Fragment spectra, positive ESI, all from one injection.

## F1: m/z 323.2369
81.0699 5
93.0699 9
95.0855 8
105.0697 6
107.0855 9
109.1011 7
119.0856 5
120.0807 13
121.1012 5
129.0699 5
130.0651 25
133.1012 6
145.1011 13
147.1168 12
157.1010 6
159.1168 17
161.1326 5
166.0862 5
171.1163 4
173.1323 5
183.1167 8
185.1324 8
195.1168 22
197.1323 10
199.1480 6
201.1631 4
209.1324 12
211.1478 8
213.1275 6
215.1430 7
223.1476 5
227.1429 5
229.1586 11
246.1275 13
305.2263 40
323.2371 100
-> Precursor loses H2O to 305.2263. Low-mass fragments fit 173.1323 C13H17+, 171.1163 C13H15+, 161.1326 C12H17+, 159.1168 C12H15+, 157.1010 C12H13+, 147.1168 C11H15+, 145.1011 C11H13+, 133.1012 C10H13+, 129.0699 C10H9+, 121.1012 C9H13+, 120.0807 C8H10N+, 119.0856 C9H11+, 109.1011 C8H13+, 107.0855 C8H11+, 105.0697 C8H9+, 95.0855 C7H11+, 93.0699 C7H9+, 81.0699 C6H9+. Eluted at 4.4 min.

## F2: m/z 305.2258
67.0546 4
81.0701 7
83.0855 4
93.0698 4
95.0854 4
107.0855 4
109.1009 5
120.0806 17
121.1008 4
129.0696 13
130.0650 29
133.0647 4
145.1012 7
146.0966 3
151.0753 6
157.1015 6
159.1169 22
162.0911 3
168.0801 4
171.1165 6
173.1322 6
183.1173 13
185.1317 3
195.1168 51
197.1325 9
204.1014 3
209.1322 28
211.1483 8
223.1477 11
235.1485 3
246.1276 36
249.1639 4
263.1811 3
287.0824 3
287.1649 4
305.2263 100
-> Low-mass fragments fit 173.1322 C13H17+, 171.1165 C13H15+, 159.1169 C12H15+, 157.1015 C12H13+, 145.1012 C11H13+, 129.0696 C10H9+, 121.1008 C9H13+, 109.1009 C8H13+, 107.0855 C8H11+, 95.0854 C7H11+, 93.0698 C7H9+, 83.0855 C6H11+, 81.0701 C6H9+, 67.0546 C5H7+. Eluted at 4.4 min.

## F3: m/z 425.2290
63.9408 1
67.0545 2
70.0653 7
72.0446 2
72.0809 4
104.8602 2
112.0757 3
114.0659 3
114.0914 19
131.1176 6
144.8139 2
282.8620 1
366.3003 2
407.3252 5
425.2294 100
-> Low-mass fragments fit 131.1176 C6H15N2O+, 114.0914 C6H12NO+, 114.0659 C4H8N3O+, 112.0757 C6H10NO+, 72.0809 C4H10N+, 72.0446 C3H6NO+, 70.0653 C4H8N+, 67.0545 C5H7+. Eluted at 4.5 min.

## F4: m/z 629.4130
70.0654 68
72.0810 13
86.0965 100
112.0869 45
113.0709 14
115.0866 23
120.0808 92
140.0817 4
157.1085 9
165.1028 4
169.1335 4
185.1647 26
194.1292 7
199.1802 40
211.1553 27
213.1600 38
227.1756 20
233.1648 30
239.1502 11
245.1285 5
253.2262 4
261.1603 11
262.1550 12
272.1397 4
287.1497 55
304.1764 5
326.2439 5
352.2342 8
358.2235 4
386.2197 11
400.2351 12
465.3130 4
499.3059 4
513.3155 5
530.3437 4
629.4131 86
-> Tentatively Plactin C, CCC(C)C1NC(=O)C(CC(C)C)NC(=O)C(C(C)C)NC(=O)C(CCCNC(=N)N)NC(=O)C(Cc2ccccc2)NC1=O or a related isomer (C32H52N8O5, [M+H]+). Likely class: Carboxylic acids and derivatives. Estimated probability 0.52. Eluted at 4.7 min.
Chance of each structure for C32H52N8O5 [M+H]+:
- Plactin C, CCC(C)C1NC(=O)C(CC(C)C)NC(=O)C(C(C)C)NC(=O)C(CCCNC(=N)N)NC(=O)C(Cc2ccccc2)NC1=O 32%
- CC(C)CC1NC(=O)C(Cc2ccccc2)NC(=O)C(CCCNC(=N)N)NC(=O)C(C(C)C)NC(=O)C(CC(C)C)NC1=O (in silico) 4%
- not listed 64%
Peak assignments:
- m/z 70.0654 C4H8N+
- m/z 72.0810 C4H10N+
- m/z 86.0965 C5H12N+
- m/z 112.0869 C5H10N3+
- m/z 113.0709 C5H9N2O+
- m/z 115.0866 C5H11N2O+
- m/z 120.0808 C8H10N+
- m/z 140.0817 C6H10N3O+
- m/z 157.1085 C6H13N4O+
- m/z 165.1028 C9H13N2O+
- m/z 169.1335 C9H17N2O+
- m/z 185.1647 C10H21N2O+
- m/z 194.1292 C10H16N3O+
- m/z 199.1802 C11H23N2O+
- m/z 211.1553 C10H19N4O+
- m/z 213.1600 C11H21N2O2+
- m/z 227.1756 C12H23N2O2+
- m/z 233.1648 C14H21N2O+
- m/z 239.1502 C11H19N4O2+
- m/z 245.1285 C14H17N2O2+
- m/z 261.1603 C15H21N2O2+
- m/z 262.1550 C14H20N3O2+
- m/z 272.1397 C15H18N3O2+
- m/z 287.1497 C15H19N4O2+
- m/z 304.1764 C15H22N5O2+
- m/z 326.2439 C17H32N3O3+
- m/z 352.2342 C17H30N5O3+
- m/z 358.2235 C19H28N5O2+
- m/z 400.2351 C21H30N5O3+
- m/z 530.3437 C27H44N7O4+ (loss of C5H9NO)
- m/z 629.4131 C32H53N8O5+ (precursor)

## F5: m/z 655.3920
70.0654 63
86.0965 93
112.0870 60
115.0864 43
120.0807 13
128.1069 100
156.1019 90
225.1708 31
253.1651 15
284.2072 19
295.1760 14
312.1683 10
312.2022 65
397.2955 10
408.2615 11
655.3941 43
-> Low-mass fragments fit 156.1019 C8H14NO2+, 128.1069 C7H14NO+, 120.0807 C8H10N+, 115.0864 C5H11N2O+, 112.0870 C5H10N3+, 86.0965 C5H12N+, 70.0654 C4H8N+. Eluted at 4.8 min.

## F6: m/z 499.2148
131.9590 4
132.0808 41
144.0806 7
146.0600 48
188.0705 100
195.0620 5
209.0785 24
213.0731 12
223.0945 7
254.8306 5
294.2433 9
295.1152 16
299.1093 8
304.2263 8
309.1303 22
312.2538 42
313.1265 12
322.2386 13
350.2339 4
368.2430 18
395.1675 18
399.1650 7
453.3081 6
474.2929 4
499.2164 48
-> Ion formula C22H36NaO11+; adduct and structure open. A better scan would help confirm this. Much of the strong signal is not assigned to this ion. Eluted at 5.2 min.

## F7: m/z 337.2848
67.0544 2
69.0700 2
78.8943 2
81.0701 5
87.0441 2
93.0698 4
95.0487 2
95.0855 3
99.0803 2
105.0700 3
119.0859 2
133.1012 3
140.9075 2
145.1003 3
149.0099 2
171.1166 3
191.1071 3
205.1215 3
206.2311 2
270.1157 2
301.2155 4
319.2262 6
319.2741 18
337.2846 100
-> Ion formula probably C20H37N2O2+. Estimated probability 0.89. Eluted at 5.3 min.
Peak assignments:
- m/z 67.0544 C5H7+
- m/z 69.0700 C5H9+
- m/z 81.0701 C6H9+
- m/z 87.0441 C4H7O2+
- m/z 93.0698 C7H9+
- m/z 95.0487 C6H7O+
- m/z 95.0855 C7H11+
- m/z 99.0803 C6H11O+
- m/z 105.0700 C8H9+
- m/z 119.0859 C9H11+
- m/z 133.1012 C10H13+
- m/z 145.1003 C11H13+ (loss of C9H24N2O2)
- m/z 171.1166 C13H15+ (loss of C7H22N2O2)
- m/z 319.2741 C20H35N2O+ (loss of H2O)
- m/z 337.2846 C20H37N2O2+ (precursor)

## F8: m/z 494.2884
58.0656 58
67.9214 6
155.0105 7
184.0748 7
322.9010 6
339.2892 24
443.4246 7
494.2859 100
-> Ion formula probably C28H41NNaO5+. Another ion of the same compound would help confirm this. Estimated probability 0.78. Eluted at 6.5 min.
Peak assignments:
- m/z 58.0656 C3H8N+
- m/z 184.0748 C12H10NO+
- m/z 494.2859 C28H41NNaO5+ (precursor)

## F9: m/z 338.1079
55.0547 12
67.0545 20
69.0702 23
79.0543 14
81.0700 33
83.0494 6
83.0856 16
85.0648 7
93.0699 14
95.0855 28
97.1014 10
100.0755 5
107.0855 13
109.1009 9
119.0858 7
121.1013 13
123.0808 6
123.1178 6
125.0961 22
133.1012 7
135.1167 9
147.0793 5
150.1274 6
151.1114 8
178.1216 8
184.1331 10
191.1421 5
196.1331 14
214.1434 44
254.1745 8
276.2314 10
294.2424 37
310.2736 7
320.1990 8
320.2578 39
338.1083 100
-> Ion formula probably C18H18NaO5+. What was isolated is the M+1 isotope of that ion. Estimated probability 0.66. Eluted at 6.6 min.

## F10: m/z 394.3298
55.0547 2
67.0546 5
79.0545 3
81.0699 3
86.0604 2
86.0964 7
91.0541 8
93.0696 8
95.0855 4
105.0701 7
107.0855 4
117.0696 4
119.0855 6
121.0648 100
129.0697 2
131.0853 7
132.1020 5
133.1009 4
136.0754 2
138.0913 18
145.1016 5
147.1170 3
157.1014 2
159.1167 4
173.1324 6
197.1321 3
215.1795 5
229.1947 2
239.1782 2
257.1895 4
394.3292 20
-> Ion formula probably C22H45NNaO3+. Another ion of the same compound would help confirm this. Estimated probability 0.71. Eluted at 6.7 min.
Peak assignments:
- m/z 67.0546 C5H7+
- m/z 86.0964 C5H12N+
- m/z 91.0541 C7H7+
- m/z 93.0696 C7H9+
- m/z 95.0855 C7H11+
- m/z 105.0701 C8H9+
- m/z 107.0855 C8H11+
- m/z 119.0855 C9H11+
- m/z 121.0648 C8H9O+
- m/z 131.0853 C10H11+
- m/z 132.1020 C6H14NO2+
- m/z 133.1009 C10H13+
- m/z 138.0913 C8H12NO+
- m/z 145.1016 C11H13+
- m/z 159.1167 C12H15+
- m/z 173.1324 C13H17+
- m/z 215.1795 C16H23+ (loss of C6H22NNaO3)
- m/z 394.3292 C22H45NNaO3+ (precursor)

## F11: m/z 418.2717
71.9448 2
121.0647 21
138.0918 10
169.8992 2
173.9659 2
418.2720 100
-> C26H37NNaO2+; most likely C26H37NO2 as [M+Na]+. No structure assigned. Another ion of the same compound would help confirm this. Estimated probability 0.89. Eluted at 7.1 min.
Peak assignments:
- m/z 121.0647 C8H9O+
- m/z 138.0918 C8H12NO+
- m/z 418.2720 C26H37NNaO2+ (precursor)

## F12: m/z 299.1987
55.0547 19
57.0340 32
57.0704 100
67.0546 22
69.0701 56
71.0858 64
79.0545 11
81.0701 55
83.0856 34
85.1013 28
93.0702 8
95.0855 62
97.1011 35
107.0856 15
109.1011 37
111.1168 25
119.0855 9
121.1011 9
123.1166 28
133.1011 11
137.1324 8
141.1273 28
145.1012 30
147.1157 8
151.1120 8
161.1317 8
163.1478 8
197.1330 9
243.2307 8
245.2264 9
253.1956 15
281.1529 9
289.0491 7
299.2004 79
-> Low-mass fragments fit 163.1478 C12H19+, 151.1120 C10H15O+, 145.1012 C11H13+, 141.1273 C9H17O+, 137.1324 C10H17+, 133.1011 C10H13+, 123.1166 C9H15+, 121.1011 C9H13+, 119.0855 C9H11+, 111.1168 C8H15+, 109.1011 C8H13+, 107.0856 C8H11+, 97.1011 C7H13+, 95.0855 C7H11+, 93.0702 C7H9+, 85.1013 C6H13+, 83.0856 C6H11+, 81.0701 C6H9+, 79.0545 C6H7+, 71.0858 C5H11+, 69.0701 C5H9+, 67.0546 C5H7+, 57.0704 C4H9+, 57.0340 C3H5O+, 55.0547 C4H7+. Eluted at 7.2 min.

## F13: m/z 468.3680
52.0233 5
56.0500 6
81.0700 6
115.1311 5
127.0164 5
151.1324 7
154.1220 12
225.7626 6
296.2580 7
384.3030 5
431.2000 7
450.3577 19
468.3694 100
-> Ion formula probably C27H50NO5+. Estimated probability 0.79. Eluted at 7.2 min.
Peak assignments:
- m/z 56.0500 C3H6N+
- m/z 81.0700 C6H9+
- m/z 154.1220 C9H16NO+
- m/z 296.2580 C18H34NO2+ (loss of C9H16O3)
- m/z 384.3030 C26H40O2+•
- m/z 450.3577 C27H48NO4+ (loss of H2O)
- m/z 468.3694 C27H50NO5+ (precursor)

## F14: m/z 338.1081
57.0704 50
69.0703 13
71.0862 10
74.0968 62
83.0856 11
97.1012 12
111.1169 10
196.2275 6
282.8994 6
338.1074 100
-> Low-mass fragments fit 111.1169 C8H15+, 97.1012 C7H13+, 83.0856 C6H11+, 74.0968 C4H12N+, 69.0703 C5H9+. Eluted at 8.8 min.

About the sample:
Source given for the study: environmental samples
Instrument: Q Exactive
Preparation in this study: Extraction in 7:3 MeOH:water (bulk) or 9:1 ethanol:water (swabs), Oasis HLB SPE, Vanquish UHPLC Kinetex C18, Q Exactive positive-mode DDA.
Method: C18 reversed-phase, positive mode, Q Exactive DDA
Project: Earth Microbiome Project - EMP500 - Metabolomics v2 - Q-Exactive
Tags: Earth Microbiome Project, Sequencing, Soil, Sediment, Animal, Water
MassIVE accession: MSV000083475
